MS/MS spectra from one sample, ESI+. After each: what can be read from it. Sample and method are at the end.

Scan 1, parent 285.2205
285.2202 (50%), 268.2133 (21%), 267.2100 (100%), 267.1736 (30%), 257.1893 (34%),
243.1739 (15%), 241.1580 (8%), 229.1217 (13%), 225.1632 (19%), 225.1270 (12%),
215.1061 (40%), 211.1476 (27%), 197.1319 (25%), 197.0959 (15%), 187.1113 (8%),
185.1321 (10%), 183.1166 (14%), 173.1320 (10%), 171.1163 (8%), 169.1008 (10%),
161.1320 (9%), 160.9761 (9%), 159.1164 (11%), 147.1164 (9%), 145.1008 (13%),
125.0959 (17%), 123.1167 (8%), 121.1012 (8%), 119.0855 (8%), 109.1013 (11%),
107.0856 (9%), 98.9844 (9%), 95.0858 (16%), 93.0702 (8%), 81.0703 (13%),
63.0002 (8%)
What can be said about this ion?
Low-mass fragments fit 173.1320 C13H17+, 171.1163 C13H15+, 169.1008 C13H13+, 161.1320 C12H17+, 159.1164 C12H15+, 147.1164 C11H15+, 145.1008 C11H13+, 125.0959 C8H13O+, 123.1167 C9H15+, 119.0855 C9H11+, 109.1013 C8H13+, 107.0856 C8H11+, 95.0858 C7H11+, 93.0702 C7H9+. RT = 2935 s

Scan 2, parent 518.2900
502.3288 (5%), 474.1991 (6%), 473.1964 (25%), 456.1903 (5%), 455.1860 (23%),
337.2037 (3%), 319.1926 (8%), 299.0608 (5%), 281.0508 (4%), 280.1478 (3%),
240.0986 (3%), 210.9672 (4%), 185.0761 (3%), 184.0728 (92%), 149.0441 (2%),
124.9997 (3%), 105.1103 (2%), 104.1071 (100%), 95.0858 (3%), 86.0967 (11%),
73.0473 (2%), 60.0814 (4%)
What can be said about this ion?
Low-mass fragments fit 104.1071 C5H14NO+, 86.0967 C5H12N+. RT = 2935 s

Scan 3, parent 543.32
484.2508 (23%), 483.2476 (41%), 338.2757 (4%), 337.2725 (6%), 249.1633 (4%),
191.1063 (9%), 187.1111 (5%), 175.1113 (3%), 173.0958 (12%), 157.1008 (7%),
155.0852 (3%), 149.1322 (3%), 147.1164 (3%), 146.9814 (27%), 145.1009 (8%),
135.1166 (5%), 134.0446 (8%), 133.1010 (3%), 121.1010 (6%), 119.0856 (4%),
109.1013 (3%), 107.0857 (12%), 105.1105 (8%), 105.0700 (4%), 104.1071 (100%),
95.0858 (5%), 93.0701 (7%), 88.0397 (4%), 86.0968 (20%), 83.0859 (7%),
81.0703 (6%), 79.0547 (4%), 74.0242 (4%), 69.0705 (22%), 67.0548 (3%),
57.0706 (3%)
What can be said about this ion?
Low-mass fragments fit 157.1008 C12H13+, 145.1009 C11H13+, 135.1166 C10H15+, 107.0857 C8H11+, 104.1071 C5H14NO+, 95.0858 C7H11+, 93.0701 C7H9+. RT = 2936 s

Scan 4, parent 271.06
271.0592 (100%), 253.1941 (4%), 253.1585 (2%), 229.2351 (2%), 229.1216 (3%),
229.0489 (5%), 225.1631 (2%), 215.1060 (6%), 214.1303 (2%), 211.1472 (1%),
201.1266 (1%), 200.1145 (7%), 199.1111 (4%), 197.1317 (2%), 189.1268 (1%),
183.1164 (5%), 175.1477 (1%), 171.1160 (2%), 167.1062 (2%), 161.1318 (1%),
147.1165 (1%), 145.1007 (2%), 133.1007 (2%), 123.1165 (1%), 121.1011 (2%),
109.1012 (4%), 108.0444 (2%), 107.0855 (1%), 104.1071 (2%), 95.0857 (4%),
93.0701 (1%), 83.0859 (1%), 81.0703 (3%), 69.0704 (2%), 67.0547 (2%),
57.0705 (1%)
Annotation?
Low-mass fragments fit 108.0444 C6H6NO+, 104.1071 C5H14NO+, 83.0859 C6H11+. RT = 2938 s

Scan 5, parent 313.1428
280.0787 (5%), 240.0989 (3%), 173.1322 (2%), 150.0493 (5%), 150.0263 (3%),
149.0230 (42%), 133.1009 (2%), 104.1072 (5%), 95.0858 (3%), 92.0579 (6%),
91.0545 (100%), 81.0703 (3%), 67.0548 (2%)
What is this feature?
Low-mass fragments fit 104.1072 C5H14NO+, 91.0545 C7H7+. RT = 2938 s

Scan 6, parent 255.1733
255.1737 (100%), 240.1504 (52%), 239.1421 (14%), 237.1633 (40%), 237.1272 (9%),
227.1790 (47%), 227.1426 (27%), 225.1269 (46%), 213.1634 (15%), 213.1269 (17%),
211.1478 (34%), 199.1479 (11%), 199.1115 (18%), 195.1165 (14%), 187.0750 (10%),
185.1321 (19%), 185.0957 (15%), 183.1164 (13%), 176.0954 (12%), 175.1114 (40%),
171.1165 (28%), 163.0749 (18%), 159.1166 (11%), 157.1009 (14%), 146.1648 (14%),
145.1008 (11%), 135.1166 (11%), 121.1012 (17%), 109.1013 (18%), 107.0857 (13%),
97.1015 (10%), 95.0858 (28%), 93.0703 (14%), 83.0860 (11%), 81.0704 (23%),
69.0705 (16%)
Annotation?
Low-mass fragments fit 171.1165 C13H15+, 159.1166 C12H15+, 157.1009 C12H13+, 145.1008 C11H13+, 135.1166 C10H15+, 109.1013 C8H13+, 107.0857 C8H11+, 97.1015 C7H13+, 95.0858 C7H11+. RT = 2938 s

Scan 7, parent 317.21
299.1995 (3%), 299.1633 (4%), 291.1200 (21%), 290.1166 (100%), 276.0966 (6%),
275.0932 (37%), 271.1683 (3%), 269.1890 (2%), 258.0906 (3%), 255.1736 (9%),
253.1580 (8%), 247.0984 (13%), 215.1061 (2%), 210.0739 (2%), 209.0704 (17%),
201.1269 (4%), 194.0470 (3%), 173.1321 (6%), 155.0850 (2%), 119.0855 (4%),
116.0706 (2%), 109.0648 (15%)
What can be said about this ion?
Low-mass fragments fit 173.1321 C13H17+, 109.0648 C7H9O+. RT = 2939 s

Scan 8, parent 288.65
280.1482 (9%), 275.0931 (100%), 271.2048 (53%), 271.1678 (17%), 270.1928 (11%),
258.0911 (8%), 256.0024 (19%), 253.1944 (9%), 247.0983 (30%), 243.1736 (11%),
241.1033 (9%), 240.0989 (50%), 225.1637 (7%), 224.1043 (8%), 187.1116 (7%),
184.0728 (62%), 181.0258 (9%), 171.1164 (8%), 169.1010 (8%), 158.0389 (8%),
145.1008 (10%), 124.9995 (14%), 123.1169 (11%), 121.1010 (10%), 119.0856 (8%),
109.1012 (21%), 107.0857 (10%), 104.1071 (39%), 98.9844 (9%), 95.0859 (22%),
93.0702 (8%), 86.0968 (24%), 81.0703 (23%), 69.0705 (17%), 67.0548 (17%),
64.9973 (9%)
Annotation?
Not annotated. RT = 2939 s

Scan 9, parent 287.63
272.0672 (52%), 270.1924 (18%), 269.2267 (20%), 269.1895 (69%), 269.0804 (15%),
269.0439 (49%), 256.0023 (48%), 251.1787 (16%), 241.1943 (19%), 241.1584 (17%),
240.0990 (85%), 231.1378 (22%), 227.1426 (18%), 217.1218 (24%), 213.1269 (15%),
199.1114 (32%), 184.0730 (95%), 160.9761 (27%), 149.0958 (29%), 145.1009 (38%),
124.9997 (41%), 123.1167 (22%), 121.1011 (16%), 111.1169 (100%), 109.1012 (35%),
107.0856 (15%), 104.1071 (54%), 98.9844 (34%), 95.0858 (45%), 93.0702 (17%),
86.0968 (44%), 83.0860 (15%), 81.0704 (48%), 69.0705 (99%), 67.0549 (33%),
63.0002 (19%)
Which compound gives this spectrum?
Unassigned. RT = 2940 s

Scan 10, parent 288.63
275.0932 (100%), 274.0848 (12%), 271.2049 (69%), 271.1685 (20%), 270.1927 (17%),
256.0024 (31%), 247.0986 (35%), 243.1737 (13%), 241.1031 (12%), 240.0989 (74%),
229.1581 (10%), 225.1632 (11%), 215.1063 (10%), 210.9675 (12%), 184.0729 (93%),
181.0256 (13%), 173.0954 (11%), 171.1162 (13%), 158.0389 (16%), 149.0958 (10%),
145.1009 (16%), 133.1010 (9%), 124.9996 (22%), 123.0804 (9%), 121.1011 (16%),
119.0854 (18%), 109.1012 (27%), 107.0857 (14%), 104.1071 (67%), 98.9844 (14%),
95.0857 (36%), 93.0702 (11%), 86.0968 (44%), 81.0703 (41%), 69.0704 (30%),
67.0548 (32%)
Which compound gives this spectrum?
Unassigned. RT = 2940 s

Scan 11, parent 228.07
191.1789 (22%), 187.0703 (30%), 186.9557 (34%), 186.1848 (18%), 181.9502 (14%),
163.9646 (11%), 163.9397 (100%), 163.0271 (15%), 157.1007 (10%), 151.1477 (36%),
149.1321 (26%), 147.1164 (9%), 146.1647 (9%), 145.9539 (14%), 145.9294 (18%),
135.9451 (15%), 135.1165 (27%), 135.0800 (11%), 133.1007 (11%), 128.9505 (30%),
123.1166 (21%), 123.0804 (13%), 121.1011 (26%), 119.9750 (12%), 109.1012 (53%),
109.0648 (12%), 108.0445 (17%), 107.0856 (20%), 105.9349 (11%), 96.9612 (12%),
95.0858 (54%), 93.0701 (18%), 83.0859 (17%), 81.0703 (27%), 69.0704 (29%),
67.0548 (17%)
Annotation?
Low-mass fragments fit 135.0800 C9H11O+, 133.1007 C10H13+, 123.0804 C8H11O+, 109.1012 C8H13+, 109.0648 C7H9O+, 108.0445 C6H6NO+, 107.0856 C8H11+, 95.0858 C7H11+, 93.0701 C7H9+. RT = 2941 s

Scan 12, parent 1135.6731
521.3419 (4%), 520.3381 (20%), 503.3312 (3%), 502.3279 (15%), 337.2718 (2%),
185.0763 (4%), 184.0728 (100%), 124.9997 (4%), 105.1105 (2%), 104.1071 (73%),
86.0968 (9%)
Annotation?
Low-mass fragments fit 104.1071 C5H14NO+, 86.0968 C5H12N+. RT = 2941 s

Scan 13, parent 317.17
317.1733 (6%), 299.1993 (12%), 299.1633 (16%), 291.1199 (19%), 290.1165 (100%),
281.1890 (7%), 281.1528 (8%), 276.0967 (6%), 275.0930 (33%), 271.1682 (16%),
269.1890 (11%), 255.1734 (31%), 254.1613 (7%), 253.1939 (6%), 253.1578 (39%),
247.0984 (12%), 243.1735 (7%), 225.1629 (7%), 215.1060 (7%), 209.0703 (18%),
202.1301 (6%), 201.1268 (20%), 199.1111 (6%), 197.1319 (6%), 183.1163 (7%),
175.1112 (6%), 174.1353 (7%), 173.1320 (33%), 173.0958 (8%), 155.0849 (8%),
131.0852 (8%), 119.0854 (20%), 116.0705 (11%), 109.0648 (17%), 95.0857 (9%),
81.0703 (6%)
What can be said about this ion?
Low-mass fragments fit 173.1320 C13H17+, 131.0852 C10H11+, 119.0854 C9H11+, 116.0705 C5H10NO2+, 109.0648 C7H9O+, 95.0857 C7H11+. RT = 2942 s

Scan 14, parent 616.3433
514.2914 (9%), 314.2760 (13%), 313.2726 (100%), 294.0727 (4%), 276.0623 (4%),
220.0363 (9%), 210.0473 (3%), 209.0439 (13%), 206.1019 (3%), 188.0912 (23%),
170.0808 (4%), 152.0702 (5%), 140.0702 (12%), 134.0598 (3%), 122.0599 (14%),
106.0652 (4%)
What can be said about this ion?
Low-mass fragments fit 140.0702 C7H10NO2+, 122.0599 C7H8NO+. RT = 2942 s

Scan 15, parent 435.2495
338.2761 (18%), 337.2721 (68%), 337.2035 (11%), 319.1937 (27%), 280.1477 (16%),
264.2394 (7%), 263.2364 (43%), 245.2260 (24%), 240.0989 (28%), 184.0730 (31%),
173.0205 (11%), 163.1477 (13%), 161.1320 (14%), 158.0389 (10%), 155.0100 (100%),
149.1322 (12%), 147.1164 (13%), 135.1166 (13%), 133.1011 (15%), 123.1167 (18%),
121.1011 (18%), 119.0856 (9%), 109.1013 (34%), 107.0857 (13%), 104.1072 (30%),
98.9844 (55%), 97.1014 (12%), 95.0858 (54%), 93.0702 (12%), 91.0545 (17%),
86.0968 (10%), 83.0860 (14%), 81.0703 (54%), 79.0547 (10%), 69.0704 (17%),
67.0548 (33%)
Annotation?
Low-mass fragments fit 163.1477 C12H19+, 161.1320 C12H17+, 149.1322 C11H17+, 147.1164 C11H15+, 135.1166 C10H15+, 133.1011 C10H13+, 123.1167 C9H15+, 119.0856 C9H11+, 109.1013 C8H13+, 107.0857 C8H11+, 104.1072 C5H14NO+, 97.1014 C7H13+, 95.0858 C7H11+, 93.0702 C7H9+, 91.0545 C7H7+. RT = 2943 s

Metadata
Source: Aspergillus wentii
MS platform: Q Exactive
Title: FAC-MS A terreus
MassIVE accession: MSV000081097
